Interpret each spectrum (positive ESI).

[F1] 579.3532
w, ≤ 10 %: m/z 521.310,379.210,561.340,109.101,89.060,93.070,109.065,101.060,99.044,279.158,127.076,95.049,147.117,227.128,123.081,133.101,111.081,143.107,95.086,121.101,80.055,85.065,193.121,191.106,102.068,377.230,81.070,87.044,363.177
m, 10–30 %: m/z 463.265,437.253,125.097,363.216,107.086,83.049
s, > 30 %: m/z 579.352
Small ions: 147.117 C11H15+, 143.107 C8H15O2+, 133.101 C10H13+, 127.076 C7H11O2+, 123.081 C8H11O+, 121.101 C9H13+, 111.081 C7H11O+, 109.101 C8H13+, 109.065 C7H9O+, 107.086 C8H11+, 101.060 C5H9O2+, 99.044 C5H7O2+, 95.086 C7H11+, 95.049 C6H7O+, 93.070 C7H9+, 89.060 C4H9O2+, 87.044 C4H7O2+, 85.065 C5H9O+, 83.049 C5H7O+, 81.070 C6H9+. Retention time: 286 s.

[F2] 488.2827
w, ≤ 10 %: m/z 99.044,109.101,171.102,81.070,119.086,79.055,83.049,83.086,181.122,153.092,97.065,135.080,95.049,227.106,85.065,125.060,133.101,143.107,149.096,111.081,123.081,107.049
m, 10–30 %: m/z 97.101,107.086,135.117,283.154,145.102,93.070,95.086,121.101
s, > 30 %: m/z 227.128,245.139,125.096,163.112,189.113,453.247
Small ions: 171.102 C9H15O3+, 163.112 C11H15O+, 153.092 C9H13O2+, 145.102 C11H13+, 135.117 C10H15+, 121.101 C9H13+, 119.086 C9H11+, 109.101 C8H13+, 107.086 C8H11+, 99.044 C5H7O2+, 97.101 C7H13+, 97.065 C6H9O+, 95.086 C7H11+, 95.049 C6H7O+, 93.070 C7H9+, 83.086 C6H11+, 83.049 C5H7O+, 81.070 C6H9+, 79.055 C6H7+. Retention time: 282 s.

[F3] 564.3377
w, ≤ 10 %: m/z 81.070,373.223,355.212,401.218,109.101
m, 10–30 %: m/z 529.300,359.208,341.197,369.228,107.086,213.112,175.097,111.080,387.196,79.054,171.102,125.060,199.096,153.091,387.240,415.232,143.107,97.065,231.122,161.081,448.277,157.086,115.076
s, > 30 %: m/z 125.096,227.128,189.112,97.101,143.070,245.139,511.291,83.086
Tentative composition C27H50NO11+. Retention time: 286 s.
Peak assignments: 79.054: C6H7+; 81.070: C6H9+; 83.086: C6H11+; 97.065: C6H9O+; 97.101: C7H13+; 107.086: C8H11+; 109.101: C8H13+; 111.080: C7H11O+; 115.076: C6H11O2+; 125.060: C7H9O2+; 143.070: C7H11O3+; 143.107: C8H15O2+; 153.091: C9H13O2+; 157.086: C8H13O3+; 161.081: C7H13O4+; 171.102: C9H15O3+; 175.097: C8H15O4+; 189.112: C9H17O4+; 199.096: C10H15O4+; 213.112: C11H17O4+; 227.128: C12H19O4+; 231.122: C11H19O5+; 245.139: C12H21O5+; 341.197: C18H29O6+; 355.212: C19H31O6+; 359.208: C18H31O7+; 369.228: C20H33O6+; 373.223: C19H33O7+; 401.218: C20H33O8+; 415.232: C21H35O8+; 511.291: C27H43O9+ (loss of 2 H2O + NH3); 529.300: C27H45O10+ (loss of H2O + NH3)

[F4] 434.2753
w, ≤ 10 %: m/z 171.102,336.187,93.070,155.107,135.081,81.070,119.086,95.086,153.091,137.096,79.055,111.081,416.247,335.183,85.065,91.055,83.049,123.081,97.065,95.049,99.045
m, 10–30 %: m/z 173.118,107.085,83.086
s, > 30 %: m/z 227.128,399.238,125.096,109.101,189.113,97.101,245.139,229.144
Ion C21H40NO8+, likely [M+NH4]+ of C21H36O8; structure open. Retention time: 281 s.
Peak assignments: 79.055: C6H7+; 81.070: C6H9+; 83.086: C6H11+; 93.070: C7H9+; 95.086: C7H11+; 97.101: C7H13+; 107.085: C8H11+; 109.101: C8H13+; 111.081: C7H11O+; 119.086: C9H11+; 137.096: C9H13O+; 153.091: C9H13O2+; 155.107: C9H15O2+; 171.102: C9H15O3+; 173.118: C9H17O3+; 189.113: C9H17O4+; 227.128: C12H19O4+; 229.144: C12H21O4+; 245.139: C12H21O5+; 399.238: C21H35O7+ (loss of H2O + NH3)

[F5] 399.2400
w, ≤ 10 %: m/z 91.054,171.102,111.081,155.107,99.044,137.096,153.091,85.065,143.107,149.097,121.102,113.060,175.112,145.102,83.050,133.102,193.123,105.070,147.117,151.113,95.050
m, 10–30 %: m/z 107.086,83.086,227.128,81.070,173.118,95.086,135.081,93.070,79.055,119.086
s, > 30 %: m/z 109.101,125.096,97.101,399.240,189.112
Ion C21H35O7+, likely [M+H]+ of C21H34O7; structure open. Retention time: 276 s.
Peak assignments: 79.055: C6H7+; 81.070: C6H9+; 83.086: C6H11+; 85.065: C5H9O+; 91.054: C7H7+; 93.070: C7H9+; 95.086: C7H11+; 97.101: C7H13+; 99.044: C5H7O2+; 107.086: C8H11+; 109.101: C8H13+; 111.081: C7H11O+; 119.086: C9H11+; 121.102: C9H13+; 137.096: C9H13O+; 143.107: C8H15O2+; 149.097: C10H13O+; 153.091: C9H13O2+; 155.107: C9H15O2+; 171.102: C9H15O3+; 173.118: C9H17O3+; 189.112: C9H17O4+; 227.128: C12H19O4+; 399.240: C21H35O7+ (precursor)

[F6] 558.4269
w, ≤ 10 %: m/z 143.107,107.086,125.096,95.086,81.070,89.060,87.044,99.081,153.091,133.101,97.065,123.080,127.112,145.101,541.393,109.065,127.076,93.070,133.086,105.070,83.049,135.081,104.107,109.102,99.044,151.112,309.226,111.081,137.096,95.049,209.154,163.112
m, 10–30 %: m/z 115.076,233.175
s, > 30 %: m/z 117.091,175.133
Formula candidates: C33H56N3O4+, score 0.39. Small ions: 143.107 C8H15O2+, 133.101 C10H13+, 117.091 C6H13O2+, 115.076 C6H11O2+, 107.086 C8H11+, 99.081 C6H11O+, 97.065 C6H9O+, 95.086 C7H11+, 89.060 C4H9O2+, 87.044 C4H7O2+, 81.070 C6H9+. Retention time: 279 s.

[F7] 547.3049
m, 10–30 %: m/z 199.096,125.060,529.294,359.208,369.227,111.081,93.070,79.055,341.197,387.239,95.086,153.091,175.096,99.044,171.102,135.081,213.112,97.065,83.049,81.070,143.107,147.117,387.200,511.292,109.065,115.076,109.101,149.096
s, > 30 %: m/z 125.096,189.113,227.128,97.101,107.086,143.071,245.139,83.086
Formula candidates: C27H48O9P+, score 0.71; C26H47N2O8S+, score 0.25. If right, neutral C27H47O9P, [M+H]+. Under C27H48O9P+: fragment formulas: 529.294 C27H46O8P+, 369.227 C20H33O6+, 341.197 C18H29O6+, 245.139 C12H21O5+, 227.128 C12H19O4+, 213.112 C11H17O4+, 199.096 C10H15O4+, 189.113 C9H17O4+, 175.096 C8H15O4+, 171.102 C9H15O3+, 153.091 C9H13O2+, 149.096 C10H13O+, 147.117 C11H15+, 143.107 C8H15O2+, 143.071 C7H11O3+, 125.060 C7H9O2+, 115.076 C6H11O2+, 111.081 C7H11O+, 109.101 C8H13+, 109.065 C7H9O+, 107.086 C8H11+, 99.044 C5H7O2+, 97.101 C7H13+, 97.065 C6H9O+, 95.086 C7H11+, 93.070 C7H9+, 83.086 C6H11+, 83.049 C5H7O+, 81.070 C6H9+, 79.055 C6H7+. Losses from the precursor: H2O to 529.294. Retention time: 287 s.

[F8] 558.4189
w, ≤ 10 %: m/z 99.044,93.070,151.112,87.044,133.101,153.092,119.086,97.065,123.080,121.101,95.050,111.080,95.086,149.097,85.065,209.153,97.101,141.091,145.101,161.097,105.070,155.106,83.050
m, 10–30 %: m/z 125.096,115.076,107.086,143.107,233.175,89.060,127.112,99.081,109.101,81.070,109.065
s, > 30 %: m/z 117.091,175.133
Formula candidates: C31H60NO5S+, score 0.10. Small ions: 153.092 C9H13O2+, 151.112 C10H15O+, 149.097 C10H13O+, 145.101 C11H13+, 143.107 C8H15O2+, 141.091 C8H13O2+, 133.101 C10H13+, 127.112 C8H15O+, 123.080 C8H11O+, 121.101 C9H13+, 119.086 C9H11+, 117.091 C6H13O2+, 115.076 C6H11O2+, 111.080 C7H11O+, 109.101 C8H13+, 109.065 C7H9O+, 107.086 C8H11+, 105.070 C8H9+, 99.081 C6H11O+, 99.044 C5H7O2+, 97.101 C7H13+, 97.065 C6H9O+, 95.086 C7H11+, 95.050 C6H7O+, 93.070 C7H9+, 89.060 C4H9O2+, 87.044 C4H7O2+, 85.065 C5H9O+, 81.070 C6H9+. Retention time: 280 s.

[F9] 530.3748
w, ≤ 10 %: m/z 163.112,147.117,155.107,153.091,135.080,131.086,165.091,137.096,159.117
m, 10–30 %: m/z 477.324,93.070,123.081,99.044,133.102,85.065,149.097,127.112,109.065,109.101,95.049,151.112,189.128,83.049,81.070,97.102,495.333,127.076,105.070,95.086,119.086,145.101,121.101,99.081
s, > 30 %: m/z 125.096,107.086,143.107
Formula candidates: C34H48N3O2+, score 0.10. Small ions: 163.112 C11H15O+, 159.117 C12H15+, 155.107 C9H15O2+, 153.091 C9H13O2+, 151.112 C10H15O+, 149.097 C10H13O+, 147.117 C11H15+, 145.101 C11H13+, 143.107 C8H15O2+, 137.096 C9H13O+, 133.102 C10H13+, 131.086 C10H11+, 127.112 C8H15O+, 127.076 C7H11O2+, 123.081 C8H11O+, 121.101 C9H13+, 119.086 C9H11+, 109.101 C8H13+, 109.065 C7H9O+, 107.086 C8H11+, 105.070 C8H9+, 99.081 C6H11O+, 99.044 C5H7O2+, 97.102 C7H13+, 95.086 C7H11+, 95.049 C6H7O+, 93.070 C7H9+, 85.065 C5H9O+, 83.049 C5H7O+, 81.070 C6H9+. Retention time: 279 s.

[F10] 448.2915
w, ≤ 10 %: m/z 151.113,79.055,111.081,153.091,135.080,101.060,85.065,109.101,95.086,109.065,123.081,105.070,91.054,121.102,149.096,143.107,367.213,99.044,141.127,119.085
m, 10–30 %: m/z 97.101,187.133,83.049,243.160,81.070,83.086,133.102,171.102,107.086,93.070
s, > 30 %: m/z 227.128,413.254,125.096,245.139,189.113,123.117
Tentative composition C22H42NO8+. Retention time: 285 s.
Peak assignments: 79.055: C6H7+; 81.070: C6H9+; 83.049: C5H7O+; 83.086: C6H11+; 85.065: C5H9O+; 93.070: C7H9+; 95.086: C7H11+; 97.101: C7H13+; 101.060: C5H9O2+; 107.086: C8H11+; 109.065: C7H9O+; 109.101: C8H13+; 111.081: C7H11O+; 123.081: C8H11O+; 123.117: C9H15+; 133.102: C10H13+; 151.113: C10H15O+; 153.091: C9H13O2+; 171.102: C9H15O3+; 187.133: C10H19O3+; 189.113: C9H17O4+; 227.128: C12H19O4+; 243.160: C13H23O4+; 245.139: C12H21O5+; 413.254: C22H37O7+ (loss of H2O + NH3)

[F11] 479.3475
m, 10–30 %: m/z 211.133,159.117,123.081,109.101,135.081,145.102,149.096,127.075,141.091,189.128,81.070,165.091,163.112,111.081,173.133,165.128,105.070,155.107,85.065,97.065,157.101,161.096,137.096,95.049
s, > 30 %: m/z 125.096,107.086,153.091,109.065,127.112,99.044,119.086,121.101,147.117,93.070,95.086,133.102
Formula candidates: C27H47N2O5+, score 0.31. Small ions: 173.133 C13H17+, 165.128 C11H17O+, 165.091 C10H13O2+, 163.112 C11H15O+, 159.117 C12H15+, 157.101 C12H13+, 155.107 C9H15O2+, 153.091 C9H13O2+, 149.096 C10H13O+, 147.117 C11H15+, 145.102 C11H13+, 141.091 C8H13O2+, 137.096 C9H13O+, 133.102 C10H13+, 127.112 C8H15O+, 127.075 C7H11O2+, 123.081 C8H11O+, 121.101 C9H13+, 119.086 C9H11+, 111.081 C7H11O+, 109.101 C8H13+, 109.065 C7H9O+, 107.086 C8H11+, 105.070 C8H9+, 99.044 C5H7O2+, 97.065 C6H9O+, 95.086 C7H11+, 95.049 C6H7O+, 93.070 C7H9+, 85.065 C5H9O+, 81.070 C6H9+. Retention time: 286 s.

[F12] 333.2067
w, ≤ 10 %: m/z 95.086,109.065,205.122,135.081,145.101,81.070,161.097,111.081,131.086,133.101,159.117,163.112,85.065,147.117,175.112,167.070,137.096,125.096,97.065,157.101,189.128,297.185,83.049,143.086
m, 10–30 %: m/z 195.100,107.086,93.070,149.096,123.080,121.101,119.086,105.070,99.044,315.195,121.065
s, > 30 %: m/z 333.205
The ion is C20H29O4+. Retention time: 279 s.
Peak assignments: 81.070: C6H9+; 83.049: C5H7O+; 85.065: C5H9O+; 93.070: C7H9+; 95.086: C7H11+; 97.065: C6H9O+; 99.044: C5H7O2+; 105.070: C8H9+; 107.086: C8H11+; 109.065: C7H9O+; 111.081: C7H11O+; 119.086: C9H11+; 121.065: C8H9O+; 121.101: C9H13+; 123.080: C8H11O+; 131.086: C10H11+; 133.101: C10H13+; 137.096: C9H13O+; 143.086: C11H11+; 145.101: C11H13+; 147.117: C11H15+; 149.096: C10H13O+; 157.101: C12H13+; 159.117: C12H15+; 161.097: C11H13O+; 163.112: C11H15O+; 167.070: C9H11O3+; 175.112: C12H15O+; 189.128: C13H17O+; 205.122: C13H17O2+; 297.185: C20H25O2+ (loss of 2 H2O); 315.195: C20H27O3+ (loss of H2O); 333.205: C20H29O4+ (precursor)

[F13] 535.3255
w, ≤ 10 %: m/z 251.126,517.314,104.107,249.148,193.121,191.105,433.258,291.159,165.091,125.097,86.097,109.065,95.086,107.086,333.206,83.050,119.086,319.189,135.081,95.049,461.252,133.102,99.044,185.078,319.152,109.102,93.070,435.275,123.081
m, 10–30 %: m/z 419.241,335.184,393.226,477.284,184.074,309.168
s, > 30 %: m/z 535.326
Losses from the precursor: H2O to 517.314. Small ions: 133.102 C10H13+, 123.081 C8H11O+, 119.086 C9H11+, 109.102 C8H13+, 109.065 C7H9O+, 107.086 C8H11+, 104.107 C5H14NO+, 99.044 C5H7O2+, 95.086 C7H11+, 95.049 C6H7O+, 93.070 C7H9+, 86.097 C5H12N+, 83.050 C5H7O+. Retention time: 283 s.

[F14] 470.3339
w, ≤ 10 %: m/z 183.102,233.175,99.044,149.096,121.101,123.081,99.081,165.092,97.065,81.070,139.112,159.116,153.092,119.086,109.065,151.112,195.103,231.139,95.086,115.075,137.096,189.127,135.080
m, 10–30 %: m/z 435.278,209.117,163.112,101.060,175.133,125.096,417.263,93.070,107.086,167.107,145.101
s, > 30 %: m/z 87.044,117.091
Ion C22H48NO9+, likely [M+NH4]+ of C22H44O9; structure open. A better scan would help confirm this. Retention time: 280 s.
Peak assignments: 81.070: C6H9+; 87.044: C4H7O2+; 93.070: C7H9+; 95.086: C7H11+; 97.065: C6H9O+; 99.044: C5H7O2+; 99.081: C6H11O+; 101.060: C5H9O2+; 107.086: C8H11+; 109.065: C7H9O+; 115.075: C6H11O2+; 117.091: C6H13O2+; 119.086: C9H11+; 121.101: C9H13+; 123.081: C8H11O+; 137.096: C9H13O+; 139.112: C9H15O+; 145.101: C11H13+; 149.096: C10H13O+; 151.112: C10H15O+; 153.092: C9H13O2+; 163.112: C11H15O+; 165.092: C10H13O2+; 167.107: C10H15O2+; 175.133: C9H19O3+; 183.102: C10H15O3+; 189.127: C13H17O+; 195.103: C11H15O3+; 209.117: C12H17O3+; 231.139: C15H19O2+; 233.175: C12H25O4+

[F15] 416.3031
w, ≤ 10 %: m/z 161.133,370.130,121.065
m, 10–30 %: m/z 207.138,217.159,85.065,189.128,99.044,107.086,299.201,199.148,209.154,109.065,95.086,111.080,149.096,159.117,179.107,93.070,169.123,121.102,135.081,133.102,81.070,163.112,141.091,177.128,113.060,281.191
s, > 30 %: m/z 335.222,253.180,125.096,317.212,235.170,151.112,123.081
Small ions: 169.123 C10H17O2+, 163.112 C11H15O+, 161.133 C12H17+, 159.117 C12H15+, 151.112 C10H15O+, 149.096 C10H13O+, 141.091 C8H13O2+, 133.102 C10H13+, 123.081 C8H11O+, 121.102 C9H13+, 121.065 C8H9O+, 113.060 C6H9O2+, 111.080 C7H11O+, 109.065 C7H9O+, 107.086 C8H11+, 99.044 C5H7O2+, 95.086 C7H11+, 93.070 C7H9+, 85.065 C5H9O+, 81.070 C6H9+. Retention time: 287 s.

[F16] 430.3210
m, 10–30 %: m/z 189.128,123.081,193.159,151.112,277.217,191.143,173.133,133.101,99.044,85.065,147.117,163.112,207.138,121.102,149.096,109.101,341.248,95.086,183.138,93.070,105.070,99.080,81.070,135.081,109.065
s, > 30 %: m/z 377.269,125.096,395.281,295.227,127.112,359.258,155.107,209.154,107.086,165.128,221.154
Small ions: 173.133 C13H17+, 165.128 C11H17O+, 163.112 C11H15O+, 155.107 C9H15O2+, 151.112 C10H15O+, 149.096 C10H13O+, 147.117 C11H15+, 133.101 C10H13+, 127.112 C8H15O+, 123.081 C8H11O+, 121.102 C9H13+, 109.101 C8H13+, 109.065 C7H9O+, 107.086 C8H11+, 105.070 C8H9+, 99.080 C6H11O+, 99.044 C5H7O2+, 95.086 C7H11+, 93.070 C7H9+, 85.065 C5H9O+, 81.070 C6H9+. Retention time: 277 s.

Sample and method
Species named by the depositors: Homo sapiens
Instrument: Q Exactive
Study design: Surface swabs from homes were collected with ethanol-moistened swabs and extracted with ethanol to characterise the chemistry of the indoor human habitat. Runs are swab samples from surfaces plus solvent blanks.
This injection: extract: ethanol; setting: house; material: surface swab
Study: Homechem LCMS data
